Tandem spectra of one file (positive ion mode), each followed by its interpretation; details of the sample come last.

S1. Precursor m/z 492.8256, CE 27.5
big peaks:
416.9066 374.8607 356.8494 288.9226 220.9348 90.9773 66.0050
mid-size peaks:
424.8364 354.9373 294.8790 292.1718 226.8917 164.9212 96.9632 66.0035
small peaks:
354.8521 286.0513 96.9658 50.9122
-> Reads as inorganic or metal-containing ion. Retention 1988 s.

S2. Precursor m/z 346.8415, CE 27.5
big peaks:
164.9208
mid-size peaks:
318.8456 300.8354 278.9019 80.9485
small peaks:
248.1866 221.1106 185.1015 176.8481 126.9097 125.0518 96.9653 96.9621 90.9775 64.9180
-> Reads as inorganic or metal-containing ion. The spectrum may be mixed. Retention 1991 s.

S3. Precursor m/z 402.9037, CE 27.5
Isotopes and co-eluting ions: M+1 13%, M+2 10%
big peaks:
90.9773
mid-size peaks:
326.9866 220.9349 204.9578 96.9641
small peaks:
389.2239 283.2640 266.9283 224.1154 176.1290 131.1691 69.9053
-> Reads as inorganic or metal-containing ion. Retention 1992 s.

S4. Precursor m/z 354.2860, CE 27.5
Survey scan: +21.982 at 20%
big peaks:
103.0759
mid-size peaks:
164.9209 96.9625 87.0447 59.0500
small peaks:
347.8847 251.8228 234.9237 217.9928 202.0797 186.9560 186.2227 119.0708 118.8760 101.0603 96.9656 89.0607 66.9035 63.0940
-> C17H40NO6+; most likely C17H36O6 as [M+NH4]+. No structure assigned. Likely class: Organooxygen compounds. A better scan would help confirm this. Retention 1993 s.
Peaks:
59.0500 C3H7O+
87.0447 C4H7O2+
103.0759 C5H11O2+
119.0708 C5H11O3+
Candidates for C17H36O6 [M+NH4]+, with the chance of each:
CCCCOCCOCCOCOCCOCCOCCCC: 0.38
not listed: 0.62

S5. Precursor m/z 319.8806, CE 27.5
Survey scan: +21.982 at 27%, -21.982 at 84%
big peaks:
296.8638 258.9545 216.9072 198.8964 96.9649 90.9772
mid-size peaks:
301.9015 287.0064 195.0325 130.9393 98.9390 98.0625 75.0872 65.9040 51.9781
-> Reads as inorganic or metal-containing ion. Retention 1997 s.

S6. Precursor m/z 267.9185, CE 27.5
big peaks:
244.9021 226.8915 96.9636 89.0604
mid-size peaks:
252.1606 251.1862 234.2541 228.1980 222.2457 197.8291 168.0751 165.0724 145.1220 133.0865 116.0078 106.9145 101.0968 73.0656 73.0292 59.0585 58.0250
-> Not annotated. The spectrum may be mixed. Retention 1997 s.

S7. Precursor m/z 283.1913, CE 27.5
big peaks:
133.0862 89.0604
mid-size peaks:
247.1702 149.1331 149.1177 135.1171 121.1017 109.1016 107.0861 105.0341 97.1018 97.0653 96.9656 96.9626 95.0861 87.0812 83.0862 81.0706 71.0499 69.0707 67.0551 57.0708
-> Best ion formula, uncertain: C16H27O4+. The spectrum may be mixed. Retention 1997 s.
Peaks:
57.0708 C4H9+
67.0551 C5H7+
69.0707 C5H9+
71.0499 C4H7O+
81.0706 C6H9+
83.0862 C6H11+
87.0812 C5H11O+
95.0861 C7H11+
97.0653 C6H9O+
97.1018 C7H13+
105.0341 C7H5O+
107.0861 C8H11+
109.1016 C8H13+
121.1017 C9H13+
135.1171 C10H15+
149.1177 C7H17O3+
149.1331 C11H17+
247.1702 C16H23O2+ (2 H2O lost)

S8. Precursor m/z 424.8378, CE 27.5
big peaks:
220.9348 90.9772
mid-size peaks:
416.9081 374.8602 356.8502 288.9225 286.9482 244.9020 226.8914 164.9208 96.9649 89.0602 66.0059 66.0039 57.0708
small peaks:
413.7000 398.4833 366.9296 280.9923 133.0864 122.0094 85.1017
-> Reads as inorganic or metal-containing ion. Retention 1998 s.

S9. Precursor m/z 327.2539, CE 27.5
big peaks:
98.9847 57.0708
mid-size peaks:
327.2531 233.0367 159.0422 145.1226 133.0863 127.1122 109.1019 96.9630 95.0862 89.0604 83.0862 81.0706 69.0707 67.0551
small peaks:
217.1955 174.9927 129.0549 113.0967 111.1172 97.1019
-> Best ion formula, uncertain: C19H35O4+. May be an in-source fragment. The spectrum may be mixed. Retention 2001 s.
Peaks:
57.0708 C4H9+
67.0551 C5H7+
69.0707 C5H9+
81.0706 C6H9+
83.0862 C6H11+
95.0862 C7H11+
97.1019 C7H13+
109.1019 C8H13+
111.1172 C8H15+
113.0967 C7H13O+
127.1122 C8H15O+
129.0549 C6H9O3+
145.1226 C8H17O2+
217.1955 C16H25+
327.2531 C19H35O4+ precursor

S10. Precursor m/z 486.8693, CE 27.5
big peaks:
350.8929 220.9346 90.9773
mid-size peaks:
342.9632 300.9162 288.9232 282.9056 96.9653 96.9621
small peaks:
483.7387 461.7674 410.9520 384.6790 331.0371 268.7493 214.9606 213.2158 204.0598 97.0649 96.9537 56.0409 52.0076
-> Reads as inorganic or metal-containing ion. Retention 2001 s.

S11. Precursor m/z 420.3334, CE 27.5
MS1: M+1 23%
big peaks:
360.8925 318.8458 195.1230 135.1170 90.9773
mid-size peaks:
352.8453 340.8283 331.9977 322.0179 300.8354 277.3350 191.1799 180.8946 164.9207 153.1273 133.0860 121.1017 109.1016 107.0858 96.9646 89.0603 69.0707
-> Best ion formula, uncertain: C22H46NO6+. This spectrum alone may not be enough to confirm it. Much of the strong signal is not assigned to this ion. Retention 2002 s.

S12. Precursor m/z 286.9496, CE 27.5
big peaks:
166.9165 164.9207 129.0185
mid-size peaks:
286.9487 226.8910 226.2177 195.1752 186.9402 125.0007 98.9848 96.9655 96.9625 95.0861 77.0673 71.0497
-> Reads as inorganic or metal-containing ion. The spectrum may be mixed. Retention 2002 s.

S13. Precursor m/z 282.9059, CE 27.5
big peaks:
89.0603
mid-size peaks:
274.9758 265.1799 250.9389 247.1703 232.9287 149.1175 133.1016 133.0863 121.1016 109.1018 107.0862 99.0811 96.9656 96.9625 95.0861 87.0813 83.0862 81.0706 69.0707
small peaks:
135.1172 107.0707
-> Fragments with one fitting formula: 81.0706 C6H9+. The spectrum may be mixed. Retention 2003 s.

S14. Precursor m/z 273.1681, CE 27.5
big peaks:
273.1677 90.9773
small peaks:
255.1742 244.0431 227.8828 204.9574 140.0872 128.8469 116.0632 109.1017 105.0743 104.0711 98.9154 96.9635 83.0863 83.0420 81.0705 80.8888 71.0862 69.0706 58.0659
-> Composition C12H26NaO5+; not identified further. Another ion of the same compound would help confirm this. The spectrum may be mixed. Retention 2004 s.

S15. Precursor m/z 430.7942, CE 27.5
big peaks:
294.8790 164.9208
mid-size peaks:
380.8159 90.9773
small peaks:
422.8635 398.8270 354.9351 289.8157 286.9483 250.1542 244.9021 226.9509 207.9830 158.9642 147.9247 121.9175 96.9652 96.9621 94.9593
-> Reads as inorganic or metal-containing ion. The spectrum may be mixed. Retention 2005 s.

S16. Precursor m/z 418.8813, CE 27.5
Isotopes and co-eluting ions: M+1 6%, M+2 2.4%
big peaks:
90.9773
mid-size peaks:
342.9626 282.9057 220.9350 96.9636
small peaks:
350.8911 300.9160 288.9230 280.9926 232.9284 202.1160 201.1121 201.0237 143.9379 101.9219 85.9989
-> Reads as inorganic or metal-containing ion. Retention 2006 s.

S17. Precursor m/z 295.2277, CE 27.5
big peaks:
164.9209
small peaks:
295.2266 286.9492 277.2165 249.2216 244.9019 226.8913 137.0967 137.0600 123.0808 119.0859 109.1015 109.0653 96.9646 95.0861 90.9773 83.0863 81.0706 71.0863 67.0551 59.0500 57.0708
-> C18H31O3+; most likely C18H30O3 as [M+H]+. No structure assigned. Much of the strong signal is not assigned to this ion. The spectrum may be mixed. Retention 2006 s.

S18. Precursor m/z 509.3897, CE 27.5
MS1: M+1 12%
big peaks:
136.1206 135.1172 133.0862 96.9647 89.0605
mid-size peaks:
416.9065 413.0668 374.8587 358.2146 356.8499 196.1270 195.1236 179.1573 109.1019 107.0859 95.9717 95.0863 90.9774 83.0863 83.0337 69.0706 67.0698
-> Best ion formula, uncertain: C26H54NO8+. The selected precursor is its M+1 isotope peak. Retention 2007 s.

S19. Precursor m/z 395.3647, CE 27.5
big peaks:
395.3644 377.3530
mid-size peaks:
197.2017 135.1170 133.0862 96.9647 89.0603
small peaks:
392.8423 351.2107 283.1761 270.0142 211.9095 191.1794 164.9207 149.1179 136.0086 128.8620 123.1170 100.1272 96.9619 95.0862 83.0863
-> Best ion formula, uncertain: C24H47N2O2+. The spectrum may be mixed. Retention 2007 s.
Peaks:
83.0863 C6H11+
95.0862 C7H11+
123.1170 C9H15+
135.1170 C10H15+
191.1794 C14H23+
197.2017 C12H25N2+
377.3530 C24H45N2O+ (H2O lost)
395.3644 C24H47N2O2+ precursor

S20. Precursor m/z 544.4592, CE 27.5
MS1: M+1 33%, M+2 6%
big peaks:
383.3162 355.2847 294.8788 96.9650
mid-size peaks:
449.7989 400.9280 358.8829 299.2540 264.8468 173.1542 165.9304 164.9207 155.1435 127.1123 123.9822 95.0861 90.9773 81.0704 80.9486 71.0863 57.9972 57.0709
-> C31H62NO6+; most likely C31H58O6 as [M+NH4]+. No structure assigned. Likely class: Glycerolipids. A better scan would help confirm this. Retention 2007 s.
Peaks:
57.0709 C4H9+
71.0863 C5H11+
81.0704 C6H9+
95.0861 C7H11+
127.1123 C8H15O+
155.1435 C10H19O+
173.1542 C10H21O2+
355.2847 C21H39O4+
383.3162 C23H43O4+

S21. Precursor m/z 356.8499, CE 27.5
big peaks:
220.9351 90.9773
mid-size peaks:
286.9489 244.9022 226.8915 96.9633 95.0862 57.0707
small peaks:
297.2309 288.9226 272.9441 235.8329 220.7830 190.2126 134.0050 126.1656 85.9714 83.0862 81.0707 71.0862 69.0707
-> Reads as inorganic or metal-containing ion. The spectrum may be mixed. Retention 2008 s.

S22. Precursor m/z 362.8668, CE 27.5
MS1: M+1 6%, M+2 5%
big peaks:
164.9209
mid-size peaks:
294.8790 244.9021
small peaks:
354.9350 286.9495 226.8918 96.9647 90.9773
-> Reads as inorganic or metal-containing ion. Retention 2009 s.

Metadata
Organism or sample type: Homo sapiens
Acquired on: Thermo Q Exactive Orbitrap
Study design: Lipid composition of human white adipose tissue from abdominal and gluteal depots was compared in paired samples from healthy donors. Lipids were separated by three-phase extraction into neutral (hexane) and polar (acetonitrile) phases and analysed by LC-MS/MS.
Sample metadata: clinical group: healthy; extract: acetonitrile phase (polar lipids); material: adipose tissue; extraction phase: ACN; chromatography: Reversed phase; Thermo Accucore C18 (150 x 2.1mm,2.6um)
Dataset: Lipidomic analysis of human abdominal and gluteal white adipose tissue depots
